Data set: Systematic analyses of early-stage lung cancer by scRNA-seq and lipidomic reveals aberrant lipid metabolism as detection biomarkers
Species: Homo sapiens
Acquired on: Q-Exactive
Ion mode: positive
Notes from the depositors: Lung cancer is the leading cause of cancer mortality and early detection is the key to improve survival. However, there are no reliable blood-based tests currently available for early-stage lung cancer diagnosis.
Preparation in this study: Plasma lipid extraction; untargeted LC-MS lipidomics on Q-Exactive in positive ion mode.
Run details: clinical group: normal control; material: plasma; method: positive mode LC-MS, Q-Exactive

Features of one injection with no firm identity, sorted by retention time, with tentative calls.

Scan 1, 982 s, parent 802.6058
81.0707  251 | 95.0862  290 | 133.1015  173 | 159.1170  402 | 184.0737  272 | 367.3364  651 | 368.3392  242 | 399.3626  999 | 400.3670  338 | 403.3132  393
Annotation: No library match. No formula scored well. Low-mass fragments fit 133.1015 C10H13+, 95.0862 C7H11+, 81.0707 C6H9+.

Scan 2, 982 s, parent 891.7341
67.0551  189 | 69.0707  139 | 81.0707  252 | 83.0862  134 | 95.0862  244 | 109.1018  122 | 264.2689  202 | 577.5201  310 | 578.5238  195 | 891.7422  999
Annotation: Tentative composition C56H100NaO6+. Estimated probability 0.77.
Peak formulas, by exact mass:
- m/z 891.7422 C56H100NaO6+ precursor
- m/z 109.1018 C8H13+
- m/z 95.0862 C7H11+
- m/z 83.0862 C6H11+
- m/z 81.0707 C6H9+
- m/z 69.0707 C5H9+
- m/z 67.0551 C5H7+

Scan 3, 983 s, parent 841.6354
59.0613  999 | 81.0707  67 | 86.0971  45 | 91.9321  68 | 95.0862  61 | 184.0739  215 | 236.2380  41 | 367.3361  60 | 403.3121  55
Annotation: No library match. No formula scored well. Low-mass fragments fit 95.0862 C7H11+, 81.0707 C6H9+, 59.0613 C2H7N2+.

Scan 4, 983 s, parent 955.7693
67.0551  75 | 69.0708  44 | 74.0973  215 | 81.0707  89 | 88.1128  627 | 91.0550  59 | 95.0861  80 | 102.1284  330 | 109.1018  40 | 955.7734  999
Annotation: Tentative composition C61H104NaO6+. Some main peaks are unassigned, so the spectrum may be mixed.

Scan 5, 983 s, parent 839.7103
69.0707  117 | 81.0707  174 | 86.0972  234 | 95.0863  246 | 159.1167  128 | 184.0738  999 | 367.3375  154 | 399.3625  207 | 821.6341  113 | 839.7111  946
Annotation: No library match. No formula scored well. Low-mass fragments fit 95.0863 C7H11+, 86.0972 C5H12N+, 81.0707 C6H9+, 69.0707 C5H9+.

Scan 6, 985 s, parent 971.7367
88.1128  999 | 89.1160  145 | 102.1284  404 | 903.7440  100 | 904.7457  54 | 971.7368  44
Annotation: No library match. No formula scored well. Low-mass fragments fit 102.1284 C6H16N+, 88.1128 C5H14N+.

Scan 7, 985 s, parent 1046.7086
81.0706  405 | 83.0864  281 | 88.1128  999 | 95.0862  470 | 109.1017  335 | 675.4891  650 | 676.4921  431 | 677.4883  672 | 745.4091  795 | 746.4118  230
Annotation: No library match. No formula scored well. Low-mass fragments fit 109.1017 C8H13+, 95.0862 C7H11+, 88.1128 C5H14N+, 83.0864 C6H11+, 81.0706 C6H9+.

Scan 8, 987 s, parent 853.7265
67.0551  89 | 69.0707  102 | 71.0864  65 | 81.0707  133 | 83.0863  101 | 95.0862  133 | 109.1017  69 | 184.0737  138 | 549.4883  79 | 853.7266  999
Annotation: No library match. No formula scored well. Low-mass fragments fit 109.1017 C8H13+, 95.0862 C7H11+, 83.0863 C6H11+, 81.0707 C6H9+, 71.0864 C5H11+, 69.0707 C5H9+, 67.0551 C5H7+.

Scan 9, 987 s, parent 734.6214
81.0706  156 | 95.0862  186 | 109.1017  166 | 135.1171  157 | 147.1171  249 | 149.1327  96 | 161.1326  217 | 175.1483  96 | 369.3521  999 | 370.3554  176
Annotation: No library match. No formula scored well. Low-mass fragments fit 135.1171 C10H15+, 109.1017 C8H13+, 95.0862 C7H11+, 81.0706 C6H9+.

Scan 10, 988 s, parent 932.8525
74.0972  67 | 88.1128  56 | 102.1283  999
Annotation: Tentative composition C59H112NO6+. The selected precursor is its M+2 isotope peak. Estimated probability 0.82.

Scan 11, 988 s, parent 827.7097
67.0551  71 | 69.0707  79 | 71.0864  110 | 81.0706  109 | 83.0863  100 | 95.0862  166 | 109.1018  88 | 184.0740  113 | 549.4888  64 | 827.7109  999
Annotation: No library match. No formula scored well. Low-mass fragments fit 109.1018 C8H13+, 95.0862 C7H11+, 83.0863 C6H11+, 81.0706 C6H9+, 71.0864 C5H11+, 69.0707 C5H9+, 67.0551 C5H7+.

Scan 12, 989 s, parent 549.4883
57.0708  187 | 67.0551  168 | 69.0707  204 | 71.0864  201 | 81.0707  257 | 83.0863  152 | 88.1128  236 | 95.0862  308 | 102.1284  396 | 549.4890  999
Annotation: The ion is C35H65O4+. Class: Glycerolipids. Estimated probability 1.00.
Peak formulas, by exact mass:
- m/z 549.4890 C35H65O4+ precursor
- m/z 95.0862 C7H11+
- m/z 83.0863 C6H11+
- m/z 81.0707 C6H9+
- m/z 71.0864 C5H11+
- m/z 69.0707 C5H9+
- m/z 67.0551 C5H7+
- m/z 57.0708 C4H9+

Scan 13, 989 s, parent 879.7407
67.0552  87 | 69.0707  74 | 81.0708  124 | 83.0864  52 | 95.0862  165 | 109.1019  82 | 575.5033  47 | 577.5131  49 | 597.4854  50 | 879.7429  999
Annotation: Likely formula C55H100O6 ([M+Na]+, ion C55H100NaO6+). Class: Glycerolipids. Estimated probability 0.90.
Peak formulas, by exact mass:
- m/z 879.7429 C55H100NaO6+ precursor
- m/z 597.4854 C37H66NaO4+
- m/z 109.1019 C8H13+
- m/z 95.0862 C7H11+
- m/z 83.0864 C6H11+
- m/z 81.0708 C6H9+
- m/z 69.0707 C5H9+
- m/z 67.0552 C5H7+

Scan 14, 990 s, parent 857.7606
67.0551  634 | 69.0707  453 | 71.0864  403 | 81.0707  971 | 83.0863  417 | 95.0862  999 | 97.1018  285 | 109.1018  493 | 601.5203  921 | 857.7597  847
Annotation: Likely formula C55H100O6 ([M+H]+, ion C55H101O6+). Estimated probability 0.84.
Peak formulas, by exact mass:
- m/z 857.7597 C55H101O6+ precursor
- m/z 601.5203 C39H69O4+
- m/z 109.1018 C8H13+
- m/z 97.1018 C7H13+
- m/z 95.0862 C7H11+
- m/z 83.0863 C6H11+
- m/z 81.0707 C6H9+
- m/z 71.0864 C5H11+
- m/z 69.0707 C5H9+
- m/z 67.0551 C5H7+

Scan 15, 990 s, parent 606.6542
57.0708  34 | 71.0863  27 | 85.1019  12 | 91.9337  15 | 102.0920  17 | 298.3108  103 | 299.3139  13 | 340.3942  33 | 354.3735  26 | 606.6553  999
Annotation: Likely formula C41H83NO ([M+H]+, ion C41H84NO+). Estimated probability 0.81.
Candidates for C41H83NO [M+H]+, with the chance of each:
- CCCCCCCCCCCCCCCCCCCCCCN(C)C(=O)CCCCCCCCCCCCCCCCC (in silico) (19%)
- other (81%)
Peak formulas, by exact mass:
- m/z 606.6553 C41H84NO+ precursor
- m/z 354.3735 C23H48NO+
- m/z 340.3942 C23H50N+
- m/z 298.3108 C19H40NO+
- m/z 102.0920 C5H12NO+
- m/z 85.1019 C6H13+
- m/z 71.0863 C5H11+
- m/z 57.0708 C4H9+

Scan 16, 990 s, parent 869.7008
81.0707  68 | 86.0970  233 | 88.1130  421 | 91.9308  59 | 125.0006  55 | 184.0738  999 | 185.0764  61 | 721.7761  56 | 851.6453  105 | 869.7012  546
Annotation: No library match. No formula scored well. Low-mass fragments fit 88.1130 C5H14N+, 86.0970 C5H12N+, 81.0707 C6H9+.

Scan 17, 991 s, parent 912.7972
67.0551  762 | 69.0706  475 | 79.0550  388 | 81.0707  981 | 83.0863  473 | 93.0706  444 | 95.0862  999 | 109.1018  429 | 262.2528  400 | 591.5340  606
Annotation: The ion is C58H106NO6+. Class: Glycerolipids. A better scan would help confirm this. Estimated probability 0.93.
Peak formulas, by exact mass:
- m/z 591.5340 C38H71O4+
- m/z 262.2528 C18H32N+
- m/z 109.1018 C8H13+
- m/z 95.0862 C7H11+
- m/z 93.0706 C7H9+
- m/z 83.0863 C6H11+
- m/z 81.0707 C6H9+
- m/z 79.0550 C6H7+
- m/z 69.0706 C5H9+
- m/z 67.0551 C5H7+

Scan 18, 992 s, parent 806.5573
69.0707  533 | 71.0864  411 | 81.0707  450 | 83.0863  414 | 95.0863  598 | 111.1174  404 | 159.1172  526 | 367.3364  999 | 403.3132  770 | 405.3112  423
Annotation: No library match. No formula scored well. Low-mass fragments fit 111.1174 C8H15+, 95.0863 C7H11+, 83.0863 C6H11+, 81.0707 C6H9+, 71.0864 C5H11+, 69.0707 C5H9+.

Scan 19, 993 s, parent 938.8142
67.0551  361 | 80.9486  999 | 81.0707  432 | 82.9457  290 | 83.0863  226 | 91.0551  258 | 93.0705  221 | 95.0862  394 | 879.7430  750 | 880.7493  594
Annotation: Tentative composition C60H108NO6+. Estimated probability 0.58.
Peak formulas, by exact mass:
- m/z 880.7493 C56H98NO6+ (loss of C4H10)
- m/z 879.7430 C57H99O6+ (loss of C3H9N)
- m/z 95.0862 C7H11+
- m/z 93.0705 C7H9+
- m/z 91.0551 C7H7+
- m/z 83.0863 C6H11+
- m/z 81.0707 C6H9+
- m/z 67.0551 C5H7+

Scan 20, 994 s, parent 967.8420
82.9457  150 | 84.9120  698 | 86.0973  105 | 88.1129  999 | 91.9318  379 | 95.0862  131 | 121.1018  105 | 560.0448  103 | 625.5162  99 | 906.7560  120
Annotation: The ion is C61H111N2O6+. Another ion of the same compound would help confirm this. Some main peaks are unassigned, so the spectrum may be mixed.

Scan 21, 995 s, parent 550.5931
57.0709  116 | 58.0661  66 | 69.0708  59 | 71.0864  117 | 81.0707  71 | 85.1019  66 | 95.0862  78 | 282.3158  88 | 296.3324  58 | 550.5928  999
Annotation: Tentative composition C37H76NO+. Estimated probability 0.54.
Candidates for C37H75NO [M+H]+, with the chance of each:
- heptatriacontanamide, CCCCCCCCCCCCCCCCCCCCCCCCCCCCCCCCCCCCC(N)=O (15%)
- other (85%)
Peak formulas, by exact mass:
- m/z 550.5928 C37H76NO+ precursor
- m/z 296.3324 C20H42N+
- m/z 282.3158 C19H40N+
- m/z 95.0862 C7H11+
- m/z 85.1019 C6H13+
- m/z 81.0707 C6H9+
- m/z 71.0864 C5H11+
- m/z 69.0708 C5H9+
- m/z 58.0661 C3H8N+
- m/z 57.0709 C4H9+

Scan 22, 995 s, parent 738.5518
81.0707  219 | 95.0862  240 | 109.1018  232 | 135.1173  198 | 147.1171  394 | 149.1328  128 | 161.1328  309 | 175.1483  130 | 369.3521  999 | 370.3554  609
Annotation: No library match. No formula scored well. Low-mass fragments fit 149.1328 C11H17+, 147.1171 C11H15+, 135.1173 C10H15+, 109.1018 C8H13+, 95.0862 C7H11+, 81.0707 C6H9+.

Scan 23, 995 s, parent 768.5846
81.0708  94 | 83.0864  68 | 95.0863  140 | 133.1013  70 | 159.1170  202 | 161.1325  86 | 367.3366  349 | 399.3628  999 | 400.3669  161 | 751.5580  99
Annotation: Tentative composition C40H82NO12+. The call may need more than this one scan. Estimated probability 0.50.
Candidates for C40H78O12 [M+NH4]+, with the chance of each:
- CCCCCCCCCCCC(=O)OCCOCCOCCOCCOCCOCCOCCOCCOCCOC(=O)CCCCCCCCC (20%)
- other (80%)
Peak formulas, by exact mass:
- m/z 751.5580 C40H79O12+ (loss of NH3)
- m/z 399.3628 C28H47O+
- m/z 367.3366 C27H43+
- m/z 161.1325 C12H17+
- m/z 159.1170 C12H15+
- m/z 133.1013 C10H13+
- m/z 95.0863 C7H11+
- m/z 83.0864 C6H11+
- m/z 81.0708 C6H9+

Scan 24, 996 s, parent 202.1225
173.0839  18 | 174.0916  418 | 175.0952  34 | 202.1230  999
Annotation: [M+H]+ of C13H15NO; best candidate, uncertain: 6-ethoxy-2,4-dimethylquinoline, CCOc1ccc2nc(C)cc(C)c2c1. Estimated probability 0.66.
Candidates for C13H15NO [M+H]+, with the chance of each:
- 6-ethoxy-2,4-dimethylquinoline, CCOc1ccc2nc(C)cc(C)c2c1 (66%)
- other (34%)
Peak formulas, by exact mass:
- m/z 202.1230 C13H16NO+ precursor
- m/z 174.0916 C11H12NO+ (loss of C2H4)

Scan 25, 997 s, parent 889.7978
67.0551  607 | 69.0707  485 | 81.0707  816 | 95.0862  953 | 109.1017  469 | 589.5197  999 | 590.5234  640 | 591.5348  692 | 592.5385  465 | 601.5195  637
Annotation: Tentative composition C56H106NO6+.

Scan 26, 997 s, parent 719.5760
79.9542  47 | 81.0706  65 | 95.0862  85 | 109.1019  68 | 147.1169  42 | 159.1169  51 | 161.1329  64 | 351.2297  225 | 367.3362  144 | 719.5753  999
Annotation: Likely the lipid CE 22:6 (C49H76O2, [M+Na]+). Estimated probability 0.80.
Peak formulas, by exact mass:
- m/z 719.5753 C49H76NaO2+ precursor
- m/z 351.2297 C22H32NaO2+
- m/z 161.1329 C12H17+
- m/z 159.1169 C12H15+
- m/z 147.1169 C11H15+
- m/z 109.1019 C8H13+
- m/z 95.0862 C7H11+
- m/z 81.0706 C6H9+

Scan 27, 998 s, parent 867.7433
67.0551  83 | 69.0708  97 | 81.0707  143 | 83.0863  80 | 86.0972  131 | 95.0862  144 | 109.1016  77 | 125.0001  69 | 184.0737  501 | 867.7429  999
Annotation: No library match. No formula scored well. Low-mass fragments fit 109.1016 C8H13+, 95.0862 C7H11+, 86.0972 C5H12N+, 83.0863 C6H11+, 81.0707 C6H9+, 69.0708 C5H9+, 67.0551 C5H7+.

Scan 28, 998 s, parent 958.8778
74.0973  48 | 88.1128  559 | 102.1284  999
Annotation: Tentative composition C61H116NO6+. A better scan would help confirm this. Estimated probability 0.82.

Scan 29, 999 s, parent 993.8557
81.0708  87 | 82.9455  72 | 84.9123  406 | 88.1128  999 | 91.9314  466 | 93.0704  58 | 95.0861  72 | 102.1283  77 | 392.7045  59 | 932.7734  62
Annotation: Tentative composition C63H113N2O6+. Another ion of the same compound would help confirm this. Estimated probability 0.79.
Peak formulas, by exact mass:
- m/z 102.1283 C6H16N+
- m/z 95.0861 C7H11+
- m/z 93.0704 C7H9+
- m/z 88.1128 C5H14N+
- m/z 81.0708 C6H9+

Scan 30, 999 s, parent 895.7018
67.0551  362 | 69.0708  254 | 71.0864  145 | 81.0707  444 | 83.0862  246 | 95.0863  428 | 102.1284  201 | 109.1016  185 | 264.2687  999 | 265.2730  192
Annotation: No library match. No formula scored well. Low-mass fragments fit 109.1016 C8H13+, 102.1284 C6H16N+, 95.0863 C7H11+, 83.0862 C6H11+, 81.0707 C6H9+, 71.0864 C5H11+, 69.0708 C5H9+, 67.0551 C5H7+.
